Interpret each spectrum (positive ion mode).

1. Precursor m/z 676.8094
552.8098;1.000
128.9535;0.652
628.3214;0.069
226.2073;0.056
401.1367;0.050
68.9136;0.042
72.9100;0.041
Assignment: Likely inorganic or metal-containing ion. (p = 0.65). Eluted at 1489 s. Energy setting: 40.

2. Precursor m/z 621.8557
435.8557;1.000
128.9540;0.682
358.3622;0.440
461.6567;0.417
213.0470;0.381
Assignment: Likely inorganic or metal-containing ion. (p = 0.65). Eluted at 1492 s. Energy setting: 40.

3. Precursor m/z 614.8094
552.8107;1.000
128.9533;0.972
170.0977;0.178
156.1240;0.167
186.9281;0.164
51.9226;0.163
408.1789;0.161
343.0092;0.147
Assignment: Likely inorganic or metal-containing ion. (p = 0.65). Eluted at 1489 s. Energy setting: 40.

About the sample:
Instrument: Thermo Q Exactive Orbitrap
Sample: run type: medium control; material: DMEM with 10% fetal bovine serum; group: DON; chromatography: HILIC; SeQuant ZIC-pHILIC 5um polymer, 150x2.1mm
Project: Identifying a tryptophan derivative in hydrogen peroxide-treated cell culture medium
